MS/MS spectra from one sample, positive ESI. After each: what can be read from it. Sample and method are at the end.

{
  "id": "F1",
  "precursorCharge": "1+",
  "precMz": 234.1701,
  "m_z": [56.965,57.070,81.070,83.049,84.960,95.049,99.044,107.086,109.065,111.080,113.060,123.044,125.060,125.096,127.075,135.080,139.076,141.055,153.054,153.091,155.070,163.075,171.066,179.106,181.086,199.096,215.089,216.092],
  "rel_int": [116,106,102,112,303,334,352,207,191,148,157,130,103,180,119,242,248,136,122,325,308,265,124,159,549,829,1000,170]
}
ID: C11H24NO4+; most likely C11H20O4 as [M+NH4]+. No structure assigned. Observed at 37 s.

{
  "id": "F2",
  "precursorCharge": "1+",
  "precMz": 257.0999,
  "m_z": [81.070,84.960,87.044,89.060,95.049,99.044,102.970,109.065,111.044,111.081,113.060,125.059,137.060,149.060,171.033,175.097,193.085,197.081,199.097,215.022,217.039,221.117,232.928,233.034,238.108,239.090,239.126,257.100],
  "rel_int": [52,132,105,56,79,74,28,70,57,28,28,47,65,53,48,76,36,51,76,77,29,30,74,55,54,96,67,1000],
  "label": ["C6H9+ loss of C4H9NaO6","","C4H7O2+ loss of C6H11NaO4","C4H9O2+ loss of C6H9NaO4","C6H7O+ loss of C4H11NaO5","C5H7O2+ loss of C5H11NaO4","","C7H9O+ loss of C3H9NaO5","C6H7O2+ loss of C4H11NaO4","C7H11O+ loss of C3H7NaO5","C6H9O2+ loss of C4H9NaO4","C7H9O2+ loss of C3H9NaO4","C8H9O2+ loss of C2H9NaO4","C9H9O2+ loss of CH9NaO4","","C8H15O4+ loss of C2H3NaO2","","C10H13O4+ loss of H5NaO2","C10H15O4+ loss of H3NaO2","","","","","","","C10H16NaO5+ loss of H2O","","C10H18NaO6+ precursor"]
}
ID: The ion is C10H18NaO6+. This ion alone may not settle the call. Observed at 38 s.

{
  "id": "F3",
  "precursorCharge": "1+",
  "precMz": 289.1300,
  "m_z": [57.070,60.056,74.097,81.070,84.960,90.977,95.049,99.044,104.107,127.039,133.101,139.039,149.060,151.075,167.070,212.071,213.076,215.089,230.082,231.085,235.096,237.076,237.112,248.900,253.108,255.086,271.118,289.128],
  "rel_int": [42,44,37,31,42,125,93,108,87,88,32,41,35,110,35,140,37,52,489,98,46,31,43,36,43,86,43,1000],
  "label": ["C4H9+","","C4H12N+","C6H9+","","","C6H7O+ loss of C8H10N4O2","C5H7O2+ loss of C9H10N4O","","C6H7O3+ loss of C8H10N4","C10H13+ loss of C4H4N4O3","C7H7O3+ loss of C7H10N4","C9H9O2+ loss of C5H8N4O","C9H11O2+ loss of C5H6N4O","C9H11O3+ loss of C5H6N4","C13H10NO2+ loss of CH7N3O","","","C13H12NO3+ loss of CH5N3","","","C13H9N4O+ loss of CH8O2","","","C14H13N4O+ loss of 2 H2O","C13H11N4O2+ loss of CH6O","C14H15N4O2+ loss of H2O","C14H17N4O3+ precursor"]
}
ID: The ion is C14H17N4O3+. This scan alone may not settle the call. Observed at 38 s.

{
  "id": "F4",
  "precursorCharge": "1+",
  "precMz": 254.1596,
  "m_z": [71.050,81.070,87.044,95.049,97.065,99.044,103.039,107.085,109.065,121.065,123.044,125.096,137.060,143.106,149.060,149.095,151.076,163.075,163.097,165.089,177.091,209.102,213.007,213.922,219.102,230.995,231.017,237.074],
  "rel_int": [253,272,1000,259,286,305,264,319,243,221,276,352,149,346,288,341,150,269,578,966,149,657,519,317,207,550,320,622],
  "label": ["C4H7O+ loss of C6H17NO5","C6H9+ loss of C4H15NO6","C4H7O2+ loss of C6H17NO4","C6H7O+ loss of C4H17NO5","C6H9O+ loss of C4H15NO5","C5H7O2+ loss of C5H17NO4","C4H7O3+ loss of C6H17NO3","C8H11+ loss of C2H13NO6","C7H9O+ loss of C3H15NO5","C8H9O+ loss of C2H15NO5","C7H7O2+ loss of C3H17NO4","","C8H9O2+ loss of C2H15NO4","C8H15O2+ loss of C2H9NO4","","","C9H11O2+ loss of CH13NO4","","C7H15O4+ loss of C3H9NO2","","","C8H17O6+ loss of C2H7N","","","","","",""]
}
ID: Best ion formula, uncertain: C10H24NO6+. Observed at 38 s.

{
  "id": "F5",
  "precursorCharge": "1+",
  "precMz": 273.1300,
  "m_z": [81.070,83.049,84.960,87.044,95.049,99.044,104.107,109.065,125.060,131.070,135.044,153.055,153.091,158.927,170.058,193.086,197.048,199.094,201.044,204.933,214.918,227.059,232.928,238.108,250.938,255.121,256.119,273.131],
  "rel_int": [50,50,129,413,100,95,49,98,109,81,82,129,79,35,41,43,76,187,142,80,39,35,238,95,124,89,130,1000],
  "label": ["C6H9+ loss of C5H13NaO6","C5H7O+ loss of C6H15NaO5","","C4H7O2+ loss of C7H15NaO4","C6H7O+ loss of C5H15NaO5","C5H7O2+ loss of C6H15NaO4","","C7H9O+ loss of C4H13NaO5","C7H9O2+ loss of C4H13NaO4","C6H11O3+ loss of C5H11NaO3","C8H7O2+ loss of C3H15NaO4","C8H9O3+ loss of C3H13NaO3","C9H13O2+ loss of C2H9NaO4","","","","","C8H16NaO4+ loss of C3H6O2","","","","","","","","C11H20NaO5+ loss of H2O","","C11H22NaO6+ precursor"]
}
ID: Best ion formula, uncertain: C11H22NaO6+. Observed at 39 s.

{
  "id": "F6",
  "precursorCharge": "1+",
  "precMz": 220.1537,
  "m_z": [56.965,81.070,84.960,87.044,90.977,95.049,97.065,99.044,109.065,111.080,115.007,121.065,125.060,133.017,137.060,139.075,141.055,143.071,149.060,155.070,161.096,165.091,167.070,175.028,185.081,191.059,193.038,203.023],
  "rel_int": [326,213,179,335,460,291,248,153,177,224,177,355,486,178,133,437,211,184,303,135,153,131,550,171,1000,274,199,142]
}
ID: Best ion formula, uncertain: C10H22NO4+. Some main peaks are unassigned, so the spectrum may be mixed. Observed at 39 s.

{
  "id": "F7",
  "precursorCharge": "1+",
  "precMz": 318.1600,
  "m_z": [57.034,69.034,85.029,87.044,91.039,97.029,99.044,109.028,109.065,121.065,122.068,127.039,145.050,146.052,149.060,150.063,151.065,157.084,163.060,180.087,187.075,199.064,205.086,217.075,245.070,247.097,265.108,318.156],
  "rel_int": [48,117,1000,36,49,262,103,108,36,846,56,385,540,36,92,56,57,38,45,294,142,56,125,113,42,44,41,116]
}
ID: Small ions: 85.029 C4H5O2+, 69.034 C4H5O+. Formula: undetermined. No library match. Observed at 39 s.

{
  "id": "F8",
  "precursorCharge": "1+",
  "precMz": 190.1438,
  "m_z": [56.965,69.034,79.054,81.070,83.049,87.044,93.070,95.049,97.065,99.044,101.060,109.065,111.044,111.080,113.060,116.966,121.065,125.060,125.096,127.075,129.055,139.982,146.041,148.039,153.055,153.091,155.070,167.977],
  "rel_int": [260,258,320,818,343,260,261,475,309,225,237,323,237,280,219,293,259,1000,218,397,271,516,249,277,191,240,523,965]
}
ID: C9H20NO3+; most likely C9H16O3 as [M+NH4]+. No structure assigned. Observed at 39 s.

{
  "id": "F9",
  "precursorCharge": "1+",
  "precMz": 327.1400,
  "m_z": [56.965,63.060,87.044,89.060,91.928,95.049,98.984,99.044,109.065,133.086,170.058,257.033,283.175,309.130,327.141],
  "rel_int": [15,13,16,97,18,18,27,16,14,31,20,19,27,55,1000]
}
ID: Precursor loses H2O to 309.130. Ranked ion formulas (unconfirmed): C14H24NaO7+ 0.60; C11H23N2O9+ 0.40. The first would be C14H24O7 as [M+Na]+. Under C14H24NaO7+: fragments: 309.130 C14H22NaO6+, 133.086 C6H13O3+, 109.065 C7H9O+, 99.044 C5H7O2+, 95.049 C6H7O+, 89.060 C4H9O2+, 87.044 C4H7O2+. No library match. Observed at 40 s.

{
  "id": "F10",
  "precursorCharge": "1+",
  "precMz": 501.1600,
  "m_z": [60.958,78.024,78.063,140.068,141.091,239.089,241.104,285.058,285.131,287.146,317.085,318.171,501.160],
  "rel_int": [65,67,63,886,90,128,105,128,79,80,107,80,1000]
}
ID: Best ion formula, uncertain: C20H30NaO13+. This scan alone may not settle the call. Observed at 40 s.

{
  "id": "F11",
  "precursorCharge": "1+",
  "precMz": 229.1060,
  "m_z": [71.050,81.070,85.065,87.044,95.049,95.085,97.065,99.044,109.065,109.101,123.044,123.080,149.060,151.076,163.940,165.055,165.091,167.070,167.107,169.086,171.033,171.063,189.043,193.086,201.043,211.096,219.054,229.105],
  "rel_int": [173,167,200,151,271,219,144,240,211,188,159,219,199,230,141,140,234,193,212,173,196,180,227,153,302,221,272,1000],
  "label": ["C4H7O+ loss of C5H11NaO4","C6H9+ loss of C3H9NaO5","C5H9O+ loss of C4H9NaO4","C4H7O2+ loss of C5H11NaO3","C6H7O+ loss of C3H11NaO4","C7H11+ loss of C2H7NaO5","C6H9O+ loss of C3H9NaO4","C5H7O2+ loss of C4H11NaO3","C7H9O+ loss of C2H9NaO4","C8H13+ loss of CH5NaO5","C7H7O2+ loss of C2H11NaO3","","","C9H11O2+ loss of H7NaO3","","","","","","C9H13O3+ loss of H5NaO2","","C6H12NaO4+ loss of C3H6O","","","","","","C9H18NaO5+ precursor"]
}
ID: C9H18NaO5+; most likely C9H18O5 as [M+Na]+. No structure assigned. This scan alone may not settle the call. Observed at 41 s.

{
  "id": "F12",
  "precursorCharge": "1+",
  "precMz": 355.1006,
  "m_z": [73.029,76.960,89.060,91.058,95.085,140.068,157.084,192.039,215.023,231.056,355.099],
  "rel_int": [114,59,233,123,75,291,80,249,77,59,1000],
  "label": ["C3H5O2+","","C4H9O2+","","C7H11+","","C6H14NaO3+ loss of C8H6O6","C8H9NaO4+•","","","C14H20NaO9+ precursor"]
}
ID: The ion is C14H20NaO9+. Likely class: Organooxygen compounds. This scan alone may not settle the call. Observed at 42 s.

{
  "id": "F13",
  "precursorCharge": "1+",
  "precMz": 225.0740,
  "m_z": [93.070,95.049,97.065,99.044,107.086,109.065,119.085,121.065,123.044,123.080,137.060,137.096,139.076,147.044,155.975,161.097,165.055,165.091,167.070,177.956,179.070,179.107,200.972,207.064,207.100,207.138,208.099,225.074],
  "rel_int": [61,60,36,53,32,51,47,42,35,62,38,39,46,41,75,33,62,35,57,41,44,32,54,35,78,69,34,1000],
  "label": ["C7H9+ loss of C2H5NaO5","C6H7O+ loss of C3H7NaO4","C6H9O+ loss of C3H5NaO4","C5H7O2+ loss of C4H7NaO3","C8H11+ loss of CH3NaO5","C7H9O+ loss of C2H5NaO4","","C8H9O+ loss of CH5NaO4","C7H7O2+ loss of C2H7NaO3","","C8H9O2+ loss of CH5NaO3","","C8H11O2+ loss of CH3NaO3","C9H7O2+ loss of H7NaO3","","","C9H9O3+ loss of H5NaO2","","C9H11O3+ loss of H3NaO2","","","","","","","","","C9H14NaO5+ precursor"]
}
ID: Best ion formula, uncertain: C9H14NaO5+. Observed at 42 s.

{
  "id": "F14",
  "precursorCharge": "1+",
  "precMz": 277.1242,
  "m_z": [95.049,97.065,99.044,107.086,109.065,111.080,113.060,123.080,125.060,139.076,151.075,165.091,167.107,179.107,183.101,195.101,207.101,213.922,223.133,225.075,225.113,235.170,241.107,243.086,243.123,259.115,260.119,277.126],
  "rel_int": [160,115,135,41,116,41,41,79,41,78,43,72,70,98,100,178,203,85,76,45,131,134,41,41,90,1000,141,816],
  "label": ["C6H7O+ loss of C4H15NaO6","C6H9O+ loss of C4H13NaO6","C5H7O2+ loss of C5H15NaO5","C8H11+ loss of C2H11NaO7","C7H9O+ loss of C3H13NaO6","C7H11O+ loss of C3H11NaO6","C6H9O2+ loss of C4H13NaO5","","C7H9O2+ loss of C3H13NaO5","C8H11O2+ loss of C2H11NaO5","C9H11O2+ loss of CH11NaO5","","","","C10H15O3+ loss of H7NaO4","","","","","","","","","","","C10H20NaO6+ loss of H2O","","C10H22NaO7+ precursor"]
}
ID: Best ion formula, uncertain: C10H22NaO7+. This scan alone may not settle the call. Observed at 42 s.

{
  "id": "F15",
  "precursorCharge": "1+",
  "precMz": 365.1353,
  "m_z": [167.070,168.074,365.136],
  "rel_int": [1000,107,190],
  "label": ["C9H11O3+ loss of C11H11NaO2","","C20H22NaO5+ precursor"]
}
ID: Best ion formula, uncertain: C20H22NaO5+. This ion alone may not settle the call. Observed at 43 s.

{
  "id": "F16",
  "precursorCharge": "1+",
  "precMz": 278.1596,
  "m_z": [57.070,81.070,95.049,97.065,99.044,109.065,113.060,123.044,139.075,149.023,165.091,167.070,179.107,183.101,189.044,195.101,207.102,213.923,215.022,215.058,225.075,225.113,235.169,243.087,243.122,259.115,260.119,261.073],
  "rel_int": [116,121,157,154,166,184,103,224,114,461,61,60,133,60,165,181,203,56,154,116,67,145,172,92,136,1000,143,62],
  "label": ["C4H9+","C6H9+ loss of C6H15NO6","C6H7O+ loss of C6H17NO5","C6H9O+ loss of C6H15NO5","C5H7O2+ loss of C7H17NO4","C7H9O+ loss of C5H15NO5","C6H9O2+ loss of C6H15NO4","C7H7O2+ loss of C5H17NO4","C8H11O2+ loss of C4H13NO4","C8H5O3+ loss of C4H19NO3","C10H13O2+ loss of C2H11NO4","C9H11O3+ loss of C3H13NO3","C11H15O2+ loss of CH9NO4","C10H15O3+ loss of C2H9NO3","","C11H15O3+ loss of CH9NO3","C12H15O3+ loss of H9NO3","","","","","C12H17O4+ loss of 2 H2O + NH3","","","C12H19O5+ loss of H2O + NH3","","",""]
}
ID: C12H24NO6+; most likely C12H20O6 as [M+NH4]+. No structure assigned. This scan alone may not settle the call. Observed at 43 s.

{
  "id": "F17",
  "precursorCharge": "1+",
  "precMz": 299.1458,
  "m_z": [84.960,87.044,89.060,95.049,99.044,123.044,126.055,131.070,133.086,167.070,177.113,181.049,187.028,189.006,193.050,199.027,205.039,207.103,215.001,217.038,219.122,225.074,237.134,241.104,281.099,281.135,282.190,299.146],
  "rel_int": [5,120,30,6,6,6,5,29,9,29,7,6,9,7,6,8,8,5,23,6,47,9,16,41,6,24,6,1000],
  "label": ["","C4H7O2+","C4H9O2+","C6H7O+","C5H7O2+","C7H7O2+ loss of C6H17NaO4","","C6H11O3+ loss of C7H13NaO3","C6H13O3+ loss of C7H11NaO3","","C8H17O4+ loss of C5H7NaO2","","","","","","","","","","C10H19O5+ loss of C3H5NaO","C9H14NaO5+ loss of C4H10O","C10H21O6+ loss of C3H3Na","C10H18NaO5+ loss of C3H6O","","C13H22NaO5+ loss of H2O","","C13H24NaO6+ precursor"]
}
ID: Best ion formula, uncertain: C13H24NaO6+. This scan alone may not settle the call. Observed at 45 s.

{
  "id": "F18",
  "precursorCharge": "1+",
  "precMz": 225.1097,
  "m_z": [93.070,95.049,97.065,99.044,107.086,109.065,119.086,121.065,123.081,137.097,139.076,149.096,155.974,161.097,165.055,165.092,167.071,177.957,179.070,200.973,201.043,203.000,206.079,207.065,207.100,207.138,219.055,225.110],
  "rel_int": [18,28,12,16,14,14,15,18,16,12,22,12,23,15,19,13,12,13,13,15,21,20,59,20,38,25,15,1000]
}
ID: C10H18NaO4+; most likely C10H18O4 as [M+Na]+. No structure assigned. Observed at 46 s.

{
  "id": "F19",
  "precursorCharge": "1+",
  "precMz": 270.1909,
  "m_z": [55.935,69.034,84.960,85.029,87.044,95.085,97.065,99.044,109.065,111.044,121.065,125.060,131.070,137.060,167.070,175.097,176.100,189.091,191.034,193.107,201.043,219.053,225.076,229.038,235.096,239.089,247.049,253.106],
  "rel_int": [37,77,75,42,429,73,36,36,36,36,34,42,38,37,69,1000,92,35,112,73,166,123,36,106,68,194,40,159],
  "label": ["","C4H5O+","","C4H5O2+ loss of C7H23NO4","C4H7O2+ loss of C7H21NO4","C7H11+ loss of C4H17NO6","","","","","","C7H9O2+ loss of C4H19NO4","","","","C8H15O4+ loss of C3H13NO2","","","","C8H17O5+ loss of C3H11NO","","","","","","","",""]
}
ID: Best ion formula, uncertain: C11H28NO6+. Observed at 46 s.

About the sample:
Source: Homo sapiens
Instrument: Q Exactive
Sample metadata: extract: ethanol-water (9:1); material: arm skin swab; method: C18 reverse phase, positive ESI, Q Exactive; time: day 2
